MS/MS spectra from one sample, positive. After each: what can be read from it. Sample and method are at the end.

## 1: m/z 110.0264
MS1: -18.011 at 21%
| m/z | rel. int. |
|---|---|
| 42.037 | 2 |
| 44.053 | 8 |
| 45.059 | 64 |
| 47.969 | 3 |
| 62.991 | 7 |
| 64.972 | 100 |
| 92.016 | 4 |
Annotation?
Ion C2H8NO2S+, likely [M+H]+ of C2H7NO2S; structure open. Much of the strong signal is not assigned to this ion. Observed at 5.4 min.

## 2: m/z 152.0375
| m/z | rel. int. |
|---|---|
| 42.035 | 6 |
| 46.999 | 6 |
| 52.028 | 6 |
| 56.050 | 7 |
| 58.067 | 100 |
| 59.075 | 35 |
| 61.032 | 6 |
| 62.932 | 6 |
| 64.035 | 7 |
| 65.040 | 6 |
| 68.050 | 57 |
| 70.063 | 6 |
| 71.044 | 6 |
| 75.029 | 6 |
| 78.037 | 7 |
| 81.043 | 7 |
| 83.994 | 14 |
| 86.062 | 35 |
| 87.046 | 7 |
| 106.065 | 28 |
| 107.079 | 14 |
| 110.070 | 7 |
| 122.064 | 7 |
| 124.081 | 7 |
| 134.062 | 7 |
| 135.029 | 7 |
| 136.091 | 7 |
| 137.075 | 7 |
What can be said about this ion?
Candidate ion formulas, none certain: C4H10NO3S+ (56% of fragment height). If right, neutral C4H9NO3S, [M+H]+. If C4H10NO3S+: peaks explained: 86.062 C4H8NO+, 78.037 C2H8NS+, 68.050 C4H6N+, 58.067 C3H8N+, 56.050 C3H6N+, 42.035 C2H4N+. Observed at 5.4 min.

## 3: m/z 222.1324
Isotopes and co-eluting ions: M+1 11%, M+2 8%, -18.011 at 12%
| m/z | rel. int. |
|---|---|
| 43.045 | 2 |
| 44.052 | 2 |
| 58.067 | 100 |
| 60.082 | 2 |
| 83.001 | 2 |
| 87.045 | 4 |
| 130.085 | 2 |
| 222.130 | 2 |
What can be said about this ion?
Candidate ion formulas, none certain: C9H20NO5+ (55% of fragment height). If right, neutral C9H19NO5, [M+H]+. If C9H20NO5+: peaks explained: 87.045 C4H7O2+, 58.067 C3H8N+. Observed at 5.4 min.

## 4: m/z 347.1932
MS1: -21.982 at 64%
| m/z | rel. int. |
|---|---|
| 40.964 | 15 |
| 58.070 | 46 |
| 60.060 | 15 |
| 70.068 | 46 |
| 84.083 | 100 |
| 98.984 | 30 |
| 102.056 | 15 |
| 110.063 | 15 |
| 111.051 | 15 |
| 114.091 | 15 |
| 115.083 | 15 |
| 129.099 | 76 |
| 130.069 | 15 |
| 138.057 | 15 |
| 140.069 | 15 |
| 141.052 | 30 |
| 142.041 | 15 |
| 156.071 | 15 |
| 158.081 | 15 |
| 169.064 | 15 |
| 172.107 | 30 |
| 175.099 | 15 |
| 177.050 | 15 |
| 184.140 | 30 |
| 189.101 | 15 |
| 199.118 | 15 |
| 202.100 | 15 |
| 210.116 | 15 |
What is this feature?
Fragments with one fitting formula: 102.056 C4H8NO2+, 84.083 C5H10N+. Commonly read as 84.083 (lysine or pipecolate immonium), though other structures fit. Observed at 5.4 min.

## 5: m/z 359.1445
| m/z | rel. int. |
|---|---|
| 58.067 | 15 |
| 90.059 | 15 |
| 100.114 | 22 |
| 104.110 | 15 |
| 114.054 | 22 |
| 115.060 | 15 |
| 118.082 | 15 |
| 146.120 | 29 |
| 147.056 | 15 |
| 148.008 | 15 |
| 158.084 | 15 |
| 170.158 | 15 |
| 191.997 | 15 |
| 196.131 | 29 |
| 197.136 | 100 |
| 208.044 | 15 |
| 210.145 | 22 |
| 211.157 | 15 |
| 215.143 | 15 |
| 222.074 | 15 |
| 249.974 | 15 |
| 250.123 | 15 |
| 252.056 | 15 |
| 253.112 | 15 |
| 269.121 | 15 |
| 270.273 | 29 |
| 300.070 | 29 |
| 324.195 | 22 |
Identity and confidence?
Fragments with one fitting formula: 146.120 C7H16NO2+, 100.114 C6H14N+, 58.067 C3H8N+. Observed at 5.4 min.

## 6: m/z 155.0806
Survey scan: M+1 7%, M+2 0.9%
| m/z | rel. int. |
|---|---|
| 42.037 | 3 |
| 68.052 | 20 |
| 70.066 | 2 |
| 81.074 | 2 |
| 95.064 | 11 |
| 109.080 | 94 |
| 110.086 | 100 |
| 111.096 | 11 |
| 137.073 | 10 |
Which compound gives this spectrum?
Tentative composition C7H11N2O2+. This spectrum alone may not be enough to confirm it. Much of the strong signal is not assigned to this ion. Observed at 5.4 min.

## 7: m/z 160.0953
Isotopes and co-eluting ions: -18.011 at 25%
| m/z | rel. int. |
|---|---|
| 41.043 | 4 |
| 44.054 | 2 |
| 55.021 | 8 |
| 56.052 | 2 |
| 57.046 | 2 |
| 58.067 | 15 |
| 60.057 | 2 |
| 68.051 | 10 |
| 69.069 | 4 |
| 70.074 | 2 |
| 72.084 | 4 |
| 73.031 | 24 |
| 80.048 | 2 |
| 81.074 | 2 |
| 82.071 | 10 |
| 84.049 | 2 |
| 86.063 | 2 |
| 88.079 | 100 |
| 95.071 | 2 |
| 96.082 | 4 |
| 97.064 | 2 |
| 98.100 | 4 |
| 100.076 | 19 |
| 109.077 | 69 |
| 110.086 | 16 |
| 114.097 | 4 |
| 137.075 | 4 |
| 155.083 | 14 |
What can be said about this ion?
Neutral losses: C2H4O2 to 100.076. Observed at 5.4 min.

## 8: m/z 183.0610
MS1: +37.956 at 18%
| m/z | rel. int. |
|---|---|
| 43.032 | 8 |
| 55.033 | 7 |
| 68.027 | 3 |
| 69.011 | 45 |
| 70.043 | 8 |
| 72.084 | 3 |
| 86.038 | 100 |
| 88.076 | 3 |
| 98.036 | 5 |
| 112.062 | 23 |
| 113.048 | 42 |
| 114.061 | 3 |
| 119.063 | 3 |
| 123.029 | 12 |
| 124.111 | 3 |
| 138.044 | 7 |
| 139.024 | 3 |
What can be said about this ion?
Ion C5H7N6O2+, likely [M+H]+ of C5H6N6O2; structure open. Confidence 0.82. Observed at 5.4 min.
Peak formulas, by exact mass: 98.036 C3H4N3O+ (loss of C2H3N3O)

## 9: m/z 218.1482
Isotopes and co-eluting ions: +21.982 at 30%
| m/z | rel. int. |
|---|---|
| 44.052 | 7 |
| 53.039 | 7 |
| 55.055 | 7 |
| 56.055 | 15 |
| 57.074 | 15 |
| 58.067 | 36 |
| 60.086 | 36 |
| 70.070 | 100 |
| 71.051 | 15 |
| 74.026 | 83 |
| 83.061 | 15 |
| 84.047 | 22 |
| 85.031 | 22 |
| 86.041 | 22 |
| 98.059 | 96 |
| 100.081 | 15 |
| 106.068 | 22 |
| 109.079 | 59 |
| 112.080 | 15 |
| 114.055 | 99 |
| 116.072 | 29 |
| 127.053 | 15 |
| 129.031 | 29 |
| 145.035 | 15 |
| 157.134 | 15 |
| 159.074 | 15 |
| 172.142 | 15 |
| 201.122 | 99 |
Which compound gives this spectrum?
Unassigned. Observed at 5.4 min.

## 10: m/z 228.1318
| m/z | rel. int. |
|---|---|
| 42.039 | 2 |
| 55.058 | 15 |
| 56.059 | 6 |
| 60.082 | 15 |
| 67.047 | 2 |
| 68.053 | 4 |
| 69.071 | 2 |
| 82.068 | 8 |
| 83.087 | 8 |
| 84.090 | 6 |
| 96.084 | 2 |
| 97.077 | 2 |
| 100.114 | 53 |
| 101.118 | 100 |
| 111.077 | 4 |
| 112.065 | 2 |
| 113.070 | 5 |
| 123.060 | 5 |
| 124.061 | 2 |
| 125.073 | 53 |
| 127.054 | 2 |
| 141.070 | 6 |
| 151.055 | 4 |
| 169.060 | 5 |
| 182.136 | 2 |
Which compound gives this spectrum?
Fragments with one fitting formula: 60.082 C3H10N+. Observed at 5.4 min.

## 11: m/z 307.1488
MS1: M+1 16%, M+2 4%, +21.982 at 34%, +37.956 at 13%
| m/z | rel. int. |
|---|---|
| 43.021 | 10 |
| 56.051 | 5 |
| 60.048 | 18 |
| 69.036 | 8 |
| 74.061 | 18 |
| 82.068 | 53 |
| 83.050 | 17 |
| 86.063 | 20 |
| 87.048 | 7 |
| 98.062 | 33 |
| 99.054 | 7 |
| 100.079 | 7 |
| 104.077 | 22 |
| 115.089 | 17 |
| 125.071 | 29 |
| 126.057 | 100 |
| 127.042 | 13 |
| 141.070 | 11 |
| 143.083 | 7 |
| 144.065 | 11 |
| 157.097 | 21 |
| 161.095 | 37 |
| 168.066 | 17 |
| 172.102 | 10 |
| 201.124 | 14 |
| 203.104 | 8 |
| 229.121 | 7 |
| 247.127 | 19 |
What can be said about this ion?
Fragments with one fitting formula: 115.089 C5H11N2O+, 98.062 C5H8NO+, 74.061 C3H8NO+, 56.051 C3H6N+. Observed at 5.4 min.

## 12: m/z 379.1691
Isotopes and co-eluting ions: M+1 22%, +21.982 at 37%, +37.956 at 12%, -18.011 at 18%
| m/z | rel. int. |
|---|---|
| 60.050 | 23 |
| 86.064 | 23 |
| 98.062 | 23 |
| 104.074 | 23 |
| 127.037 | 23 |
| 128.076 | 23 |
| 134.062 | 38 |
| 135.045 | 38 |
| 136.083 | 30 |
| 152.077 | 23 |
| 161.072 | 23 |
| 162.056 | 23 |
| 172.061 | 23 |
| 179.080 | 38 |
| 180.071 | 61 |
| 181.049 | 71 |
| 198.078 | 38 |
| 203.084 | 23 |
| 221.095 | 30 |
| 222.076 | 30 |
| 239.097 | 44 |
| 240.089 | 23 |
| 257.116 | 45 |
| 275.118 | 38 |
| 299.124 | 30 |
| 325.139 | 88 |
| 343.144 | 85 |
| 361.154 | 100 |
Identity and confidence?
Neutral losses: 3 H2O to 325.139. Fragments with one fitting formula: 98.062 C5H8NO+. Observed at 5.4 min.

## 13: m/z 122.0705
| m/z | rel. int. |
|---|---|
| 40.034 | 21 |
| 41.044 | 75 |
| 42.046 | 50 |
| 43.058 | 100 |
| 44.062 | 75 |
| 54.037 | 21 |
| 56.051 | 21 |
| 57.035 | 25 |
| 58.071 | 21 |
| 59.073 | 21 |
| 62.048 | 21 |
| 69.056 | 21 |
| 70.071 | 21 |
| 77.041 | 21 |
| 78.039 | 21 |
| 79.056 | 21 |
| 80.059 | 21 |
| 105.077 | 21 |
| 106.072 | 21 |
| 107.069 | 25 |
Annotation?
Fragments with one fitting formula: 57.035 C3H5O+, 56.051 C3H6N+. Observed at 5.4 min.

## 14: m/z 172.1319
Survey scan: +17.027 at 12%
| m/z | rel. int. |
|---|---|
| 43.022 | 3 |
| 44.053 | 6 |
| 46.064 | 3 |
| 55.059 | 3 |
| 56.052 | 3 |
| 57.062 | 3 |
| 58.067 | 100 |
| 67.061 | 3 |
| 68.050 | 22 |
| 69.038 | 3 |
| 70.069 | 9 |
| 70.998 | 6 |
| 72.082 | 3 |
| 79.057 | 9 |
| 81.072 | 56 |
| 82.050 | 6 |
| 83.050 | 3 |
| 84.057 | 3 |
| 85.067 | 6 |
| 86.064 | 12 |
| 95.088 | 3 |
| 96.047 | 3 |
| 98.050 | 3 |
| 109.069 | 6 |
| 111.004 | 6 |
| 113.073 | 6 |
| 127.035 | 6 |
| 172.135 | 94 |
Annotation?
Tentative composition C9H18NO2+. Confidence 0.87. Observed at 5.4 min.
Peak formulas, by exact mass: 172.135 precursor; 81.072 C6H9+ (loss of C3H9NO2); 68.050 C4H6N+; 58.067 C3H8N+

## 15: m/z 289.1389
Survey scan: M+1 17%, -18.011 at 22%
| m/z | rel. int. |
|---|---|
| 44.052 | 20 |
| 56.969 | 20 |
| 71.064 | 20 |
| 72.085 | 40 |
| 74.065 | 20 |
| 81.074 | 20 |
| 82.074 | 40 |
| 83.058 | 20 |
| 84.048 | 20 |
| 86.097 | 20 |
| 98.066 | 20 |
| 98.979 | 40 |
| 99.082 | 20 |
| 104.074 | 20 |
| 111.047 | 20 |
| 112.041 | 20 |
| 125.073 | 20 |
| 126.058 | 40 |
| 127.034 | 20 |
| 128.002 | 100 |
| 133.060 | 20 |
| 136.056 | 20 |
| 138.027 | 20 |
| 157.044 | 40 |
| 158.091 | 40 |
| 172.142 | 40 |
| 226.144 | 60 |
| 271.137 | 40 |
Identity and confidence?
Fragments with one fitting formula: 112.041 C5H6NO2+, 86.097 C5H12N+. Commonly read as 86.097 (leucine or isoleucine immonium), though other structures fit. Observed at 5.4 min.

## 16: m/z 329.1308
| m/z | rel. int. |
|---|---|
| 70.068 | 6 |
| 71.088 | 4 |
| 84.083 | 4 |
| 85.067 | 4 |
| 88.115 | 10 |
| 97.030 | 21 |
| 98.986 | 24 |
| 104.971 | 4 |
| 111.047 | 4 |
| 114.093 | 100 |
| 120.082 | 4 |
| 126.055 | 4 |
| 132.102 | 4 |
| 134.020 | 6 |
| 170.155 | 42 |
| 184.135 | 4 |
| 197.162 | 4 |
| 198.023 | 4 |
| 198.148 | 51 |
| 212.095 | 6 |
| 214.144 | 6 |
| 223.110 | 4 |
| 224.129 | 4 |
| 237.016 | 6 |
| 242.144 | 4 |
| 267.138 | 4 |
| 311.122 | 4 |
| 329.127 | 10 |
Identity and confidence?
Candidate ion formulas, none certain: C12H22N2NaO7+ (72% of fragment height). The spectrum may be mixed. Observed at 5.4 min.

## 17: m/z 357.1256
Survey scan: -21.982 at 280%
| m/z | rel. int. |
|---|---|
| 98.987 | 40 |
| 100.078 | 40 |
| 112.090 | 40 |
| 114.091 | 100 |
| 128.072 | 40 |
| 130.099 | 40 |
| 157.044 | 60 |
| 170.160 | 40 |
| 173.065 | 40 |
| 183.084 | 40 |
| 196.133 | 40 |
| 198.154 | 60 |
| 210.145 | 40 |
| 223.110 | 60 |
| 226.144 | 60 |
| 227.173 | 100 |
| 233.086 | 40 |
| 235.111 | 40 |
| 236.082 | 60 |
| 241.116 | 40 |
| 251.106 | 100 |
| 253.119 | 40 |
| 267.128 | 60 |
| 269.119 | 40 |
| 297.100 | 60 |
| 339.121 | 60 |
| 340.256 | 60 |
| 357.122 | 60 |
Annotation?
Fragments with one fitting formula: 100.078 C5H10NO+. Observed at 5.4 min.

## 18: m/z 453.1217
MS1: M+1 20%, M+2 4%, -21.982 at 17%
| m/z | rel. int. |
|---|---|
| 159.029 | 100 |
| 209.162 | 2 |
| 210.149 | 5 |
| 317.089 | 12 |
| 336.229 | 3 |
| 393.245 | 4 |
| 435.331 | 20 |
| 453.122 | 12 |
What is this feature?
Candidate ion formulas, none certain: C22H21N4O5S+ (64% of fragment height). Observed at 5.4 min.

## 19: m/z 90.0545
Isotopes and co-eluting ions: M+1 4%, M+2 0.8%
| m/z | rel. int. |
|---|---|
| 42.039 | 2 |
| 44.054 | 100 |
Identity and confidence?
Tentative composition C3H8NO2+. This spectrum alone may not be enough to confirm it. Much of the strong signal is not assigned to this ion. Observed at 5.4 min.

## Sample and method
Sample origin: Haliotis discus hannai
Acquired on: ABI Sciex 5600 TripleTOF
Study design: Juvenile Pacific abalone were acclimated at 10 °C or 30 °C for 62 days, then exposed to acute 31 °C heat stress. Hepatopancreas metabolomes were compared before and after heat exposure to study metabolic adaptation to heat.
Treatment: 31 °C acute heat for 3 hours
Acclimation: 30 °C for 62 days
Method: positive ion mode, HILIC
Material: hepatopancreas
Sample metadata: chromatography: HILIC; Acquity UPLC BEH Amide (100 x 2.1mm, 1.7µm)
Data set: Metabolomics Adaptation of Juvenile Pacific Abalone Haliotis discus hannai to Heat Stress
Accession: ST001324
